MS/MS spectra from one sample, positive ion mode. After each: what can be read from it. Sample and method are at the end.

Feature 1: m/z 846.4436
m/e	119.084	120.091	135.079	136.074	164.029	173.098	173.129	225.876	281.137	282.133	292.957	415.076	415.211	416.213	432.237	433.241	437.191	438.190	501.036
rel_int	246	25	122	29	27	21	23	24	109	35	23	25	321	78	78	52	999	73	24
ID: Best ion formula, uncertain: C48H64NO12+. This ion alone may not settle the call. Retention 5.3 min.
Peak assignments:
  438.190 = C25H28NO6+
  437.191 = C33H25O+
  433.241 = C21H37O9+
  432.237 = C24H34NO6+
  415.211 = C24H31O6+
  281.137 = C15H21O5+

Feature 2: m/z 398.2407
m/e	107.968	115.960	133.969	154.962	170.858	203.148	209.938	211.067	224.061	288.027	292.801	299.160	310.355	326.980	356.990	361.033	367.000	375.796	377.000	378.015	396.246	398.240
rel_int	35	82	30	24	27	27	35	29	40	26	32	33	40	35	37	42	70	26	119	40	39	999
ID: Best ion formula, uncertain: C21H33N3NaO3+. This ion alone may not settle the call. Retention 5.1 min.

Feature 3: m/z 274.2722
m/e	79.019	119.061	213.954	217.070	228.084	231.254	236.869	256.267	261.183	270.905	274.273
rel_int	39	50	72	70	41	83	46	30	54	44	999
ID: Best ion formula, uncertain: C16H36NO2+. This scan alone may not settle the call. Retention 4.9 min.

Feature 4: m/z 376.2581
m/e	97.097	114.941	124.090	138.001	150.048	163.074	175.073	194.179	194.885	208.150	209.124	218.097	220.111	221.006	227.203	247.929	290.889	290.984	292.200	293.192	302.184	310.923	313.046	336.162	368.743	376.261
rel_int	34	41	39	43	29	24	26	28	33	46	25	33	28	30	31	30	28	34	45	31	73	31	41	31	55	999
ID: Best ion formula, uncertain: C21H34N3O3+. This ion alone may not settle the call. Retention 5.1 min.

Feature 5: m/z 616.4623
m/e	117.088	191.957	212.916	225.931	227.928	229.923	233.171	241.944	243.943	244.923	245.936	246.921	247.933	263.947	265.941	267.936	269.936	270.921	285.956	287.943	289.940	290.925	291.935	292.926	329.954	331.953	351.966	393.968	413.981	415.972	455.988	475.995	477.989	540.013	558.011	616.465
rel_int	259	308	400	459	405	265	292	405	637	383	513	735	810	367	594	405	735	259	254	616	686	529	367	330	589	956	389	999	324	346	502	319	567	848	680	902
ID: Best ion formula, uncertain: C30H66NO11+. This scan alone may not settle the call. Much of the strong signal is not assigned to this ion. Retention 5.1 min.

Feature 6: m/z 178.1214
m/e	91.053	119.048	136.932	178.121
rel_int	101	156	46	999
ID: Composition C11H16NO+; not identified further. This scan alone may not settle the call. Retention 4.2 min.
Peak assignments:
  178.121 = C11H16NO+ precursor
  119.048 = C8H7O+ (loss of C3H9N)
Candidates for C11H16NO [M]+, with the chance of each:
  (2-formylphenyl)methyl-trimethylazanium, C[N+](C)(C)Cc1ccccc1C=O (0.22)
  [(E)-2-(4-hydroxyphenyl)ethenyl]-trimethylazanium, C[N+](C)(C)C=Cc1ccc(O)cc1 (0.06)
  trimethyl(phenacyl)azanium, C[N+](C)(C)CC(=O)c1ccccc1 (0.05)
  trimethyl-(4-methylbenzoyl)azanium, Cc1ccc(C(=O)[N+](C)(C)C)cc1 (0.04)
  none of these (0.63)

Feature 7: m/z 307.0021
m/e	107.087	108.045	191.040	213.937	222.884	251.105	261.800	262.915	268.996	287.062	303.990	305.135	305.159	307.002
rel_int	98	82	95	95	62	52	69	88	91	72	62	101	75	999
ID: Composition C10H9ClN4NaO2S+; not identified further. This ion alone may not settle the call. Retention 3.0 min.

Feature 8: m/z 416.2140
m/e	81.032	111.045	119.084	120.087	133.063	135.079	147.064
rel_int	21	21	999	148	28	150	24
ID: Best ion formula, uncertain: C17H30N5O7+. This spectrum alone may not be enough to confirm it. Retention 5.3 min.
Peak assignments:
  135.079 = C7H9N3+•
  119.084 = C9H11+

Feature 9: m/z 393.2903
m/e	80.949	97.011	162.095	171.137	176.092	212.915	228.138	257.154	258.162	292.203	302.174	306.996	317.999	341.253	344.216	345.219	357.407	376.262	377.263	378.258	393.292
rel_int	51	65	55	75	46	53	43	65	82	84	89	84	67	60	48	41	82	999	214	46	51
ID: Precursor loses NH3 to 376.262. Ranked ion formulas (unconfirmed): C26H37N2O+ 0.23. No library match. Retention 5.1 min.

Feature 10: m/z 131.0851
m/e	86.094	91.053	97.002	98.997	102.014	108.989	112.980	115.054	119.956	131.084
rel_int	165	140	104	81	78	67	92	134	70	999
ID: Best ion formula, uncertain: C10H11+. This scan alone may not settle the call. Retention 3.3 min.

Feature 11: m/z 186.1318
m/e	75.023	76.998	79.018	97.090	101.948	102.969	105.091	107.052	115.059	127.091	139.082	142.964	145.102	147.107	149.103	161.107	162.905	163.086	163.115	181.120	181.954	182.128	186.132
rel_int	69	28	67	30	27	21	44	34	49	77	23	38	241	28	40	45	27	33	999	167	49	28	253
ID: No confident formula. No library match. Retention 4.1 min.

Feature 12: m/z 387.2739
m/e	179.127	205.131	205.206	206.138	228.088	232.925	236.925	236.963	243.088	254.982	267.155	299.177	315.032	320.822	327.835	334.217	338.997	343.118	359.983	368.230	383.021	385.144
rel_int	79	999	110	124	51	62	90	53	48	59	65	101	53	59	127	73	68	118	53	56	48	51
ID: Best ion formula, uncertain: C20H36N4NaO2+. This scan alone may not settle the call. Retention 3.4 min.
Peak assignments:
  205.131 = C10H18N2NaO+
  179.127 = C7H16N4Na+

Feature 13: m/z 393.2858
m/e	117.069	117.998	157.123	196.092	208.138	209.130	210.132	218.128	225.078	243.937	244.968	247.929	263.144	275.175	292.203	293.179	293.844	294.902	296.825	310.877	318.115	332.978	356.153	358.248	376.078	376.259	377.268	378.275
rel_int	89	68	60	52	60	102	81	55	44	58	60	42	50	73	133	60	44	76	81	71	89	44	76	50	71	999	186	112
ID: Best ion formula, uncertain: C21H37N4O3+. Retention 5.1 min.
Peak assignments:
  377.268 = C21H35N3O3+•
  376.259 = C21H34N3O3+ (loss of NH3)
  358.248 = C21H32N3O2+ (loss of H2O + NH3)
  275.175 = C16H23N2O2+
  218.128 = C12H16N3O+
  157.123 = C9H17O2+
  117.069 = C9H9+

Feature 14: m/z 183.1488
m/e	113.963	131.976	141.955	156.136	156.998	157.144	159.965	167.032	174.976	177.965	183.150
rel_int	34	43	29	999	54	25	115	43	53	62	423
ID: Composition C10H19N2O+; not identified further. This scan alone may not settle the call. Much of the strong signal is not assigned to this ion. Retention 3.4 min.

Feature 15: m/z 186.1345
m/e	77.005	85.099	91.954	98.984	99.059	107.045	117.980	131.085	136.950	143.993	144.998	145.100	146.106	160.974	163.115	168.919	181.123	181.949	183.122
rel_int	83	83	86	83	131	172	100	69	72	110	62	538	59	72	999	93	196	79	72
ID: No confident formula. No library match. Retention 3.6 min.

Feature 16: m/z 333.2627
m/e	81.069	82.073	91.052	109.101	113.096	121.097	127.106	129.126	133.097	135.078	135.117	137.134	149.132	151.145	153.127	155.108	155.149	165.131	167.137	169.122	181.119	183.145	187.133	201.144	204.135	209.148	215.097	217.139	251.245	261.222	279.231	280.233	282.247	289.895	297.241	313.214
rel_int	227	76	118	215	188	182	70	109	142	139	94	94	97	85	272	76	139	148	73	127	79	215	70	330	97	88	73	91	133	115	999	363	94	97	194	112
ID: Best ion formula, uncertain: C18H37O5+. Retention 4.9 min.
Peak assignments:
  297.241 = C18H33O3+ (loss of 2 H2O)
  279.231 = C18H31O2+ (loss of 3 H2O)
  261.222 = C18H29O+ (loss of H8O4)
  187.133 = C10H19O3+
  169.122 = C10H17O2+
  153.127 = C10H17O+
  149.132 = C11H17+
  135.117 = C10H15+
  113.096 = C7H13O+
  109.101 = C8H13+
  81.069 = C6H9+
Candidates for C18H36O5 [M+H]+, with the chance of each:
  Isophloionolic acid, O=C(O)CCCCCCCC(O)C(O)CCCCCCCCO (0.04)
  9,10,12-trihydroxyoctadecanoic acid, CCCCCCC(O)CC(O)C(O)CCCCCCCC(=O)O (0.04)
  9,10,13-trihydroxystearic acid, CCCCCC(O)CCC(O)C(O)CCCCCCCC(=O)O (0.04)
  10,13,16-trihydroxyoctadecanoic acid, CCC(O)CCC(O)CCC(O)CCCCCCCCC(=O)O (0.03)
  none of these (0.85)

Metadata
Organism: Homo sapiens
Instrument: maXis
Study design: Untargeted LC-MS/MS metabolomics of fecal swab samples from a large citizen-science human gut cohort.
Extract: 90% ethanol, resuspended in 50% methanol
Material: feces
Project: AmericanGut3K dataset
